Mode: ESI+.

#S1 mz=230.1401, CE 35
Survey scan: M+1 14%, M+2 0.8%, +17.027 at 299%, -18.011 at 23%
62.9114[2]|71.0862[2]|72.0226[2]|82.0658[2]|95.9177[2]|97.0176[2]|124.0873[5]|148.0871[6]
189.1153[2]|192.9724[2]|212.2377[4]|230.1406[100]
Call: Tentative composition C12H16N5+. (p = 0.78). Observed at 25.0 min.
Assigned peaks: 230.1406: C12H16N5+ (precursor) | 189.1153: C10H13N4+ | 148.0871: C8H10N3+ | 124.0873: C6H10N3+ | 82.0658: C5H8N+ | 71.0862: C5H11+

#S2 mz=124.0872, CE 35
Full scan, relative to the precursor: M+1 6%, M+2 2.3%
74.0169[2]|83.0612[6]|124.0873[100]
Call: Ion formula C6H10N3+; adduct and structure open. Likely class: Diazines. A better scan would help confirm this. (p = 0.98). Observed at 25.0 min.
Assigned peaks: 124.0873: C6H10N3+ (precursor) | 83.0612: C4H7N2+

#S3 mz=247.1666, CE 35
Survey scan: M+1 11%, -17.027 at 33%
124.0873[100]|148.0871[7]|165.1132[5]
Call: Tentative composition C12H19N6+. (p = 0.74). Observed at 25.0 min.
Assigned peaks: 165.1132: C8H13N4+ | 148.0871: C8H10N3+ | 124.0873: C6H10N3+

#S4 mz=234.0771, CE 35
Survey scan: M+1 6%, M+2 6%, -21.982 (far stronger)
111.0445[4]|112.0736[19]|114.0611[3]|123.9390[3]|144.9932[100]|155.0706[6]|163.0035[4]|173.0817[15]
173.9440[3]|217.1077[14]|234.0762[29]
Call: Tentatively C[N+](C)(CCO)CCCS(=O)(=O)[O-] (C7H17NO4S, [M+Na]+). (p = 0.59). Observed at 25.0 min.
Structure candidates for C7H17NO4S [M+Na]+, most likely first: 59% C[N+](C)(CCO)CCCS(=O)(=O)[O-] | 41% something else
Assigned peaks: 234.0762: C7H17NNaO4S+ (precursor) | 163.0035: C3H8NaO4S+ | 144.9932: C3H6NaO3S+ | 112.0736: C4H11NNaO+

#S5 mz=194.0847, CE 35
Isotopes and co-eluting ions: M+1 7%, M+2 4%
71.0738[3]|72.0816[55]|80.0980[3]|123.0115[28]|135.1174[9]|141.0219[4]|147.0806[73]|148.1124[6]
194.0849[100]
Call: Ion C7H16NO3S+, likely [M+H-H2O]+ of C7H17NO4S; structure open. A better scan would help confirm this. (p = 0.71). Observed at 25.1 min.
Structure candidates for C7H17NO4S [M+H-H2O]+, most likely first: 32% 3-[2-hydroxypropyl(methyl)amino]propane-1-sulfonic acid, CC(O)CN(C)CCCS(=O)(=O)O | 68% something else
Assigned peaks: 194.0849: C7H16NO3S+ (precursor) | 123.0115: C3H7O3S+ | 72.0816: C4H10N+

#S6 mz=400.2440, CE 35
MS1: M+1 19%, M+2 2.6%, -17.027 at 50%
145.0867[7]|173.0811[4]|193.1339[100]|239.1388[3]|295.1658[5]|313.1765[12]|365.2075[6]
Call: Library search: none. Formula candidates: C19H34N3O6+ (score 0.81, explains 95%). The first would be C19H33N3O6 as [M+H]+. Under C19H34N3O6+: fragments: 365.2075 C19H29N2O5+, 313.1765 C15H25N2O5+, 295.1658 C15H23N2O4+, 193.1339 C11H17N2O+, 145.0867 C7H13O3+. Observed at 25.1 min.

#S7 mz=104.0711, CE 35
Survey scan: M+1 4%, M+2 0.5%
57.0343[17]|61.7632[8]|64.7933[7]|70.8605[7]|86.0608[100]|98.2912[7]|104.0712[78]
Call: Ion formula C4H10NO2+; adduct and structure open. (p = 0.92). Observed at 25.2 min.
Assigned peaks: 104.0712: C4H10NO2+ (precursor) | 86.0608: C4H8NO+ | 57.0343: C3H5O+

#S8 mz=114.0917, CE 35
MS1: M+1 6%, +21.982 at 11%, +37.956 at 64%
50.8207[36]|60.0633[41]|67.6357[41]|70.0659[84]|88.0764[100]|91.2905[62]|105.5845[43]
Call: Tentative composition C6H12NO+. Observed at 25.2 min.

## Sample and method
Organism or sample type: Mus musculus
Acquired on: Thermo Q Exactive Orbitrap
Preparation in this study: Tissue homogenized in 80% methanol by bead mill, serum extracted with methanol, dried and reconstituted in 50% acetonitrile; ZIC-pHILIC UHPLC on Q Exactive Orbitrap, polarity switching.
This injection: time: embryonic day 15; genotype: Akita diabetic dam; health: diabetic pregnancy (hyperglycemic); treatment: 13C-glucose infusion of dam for 3 hours; material: fetal heart
Project: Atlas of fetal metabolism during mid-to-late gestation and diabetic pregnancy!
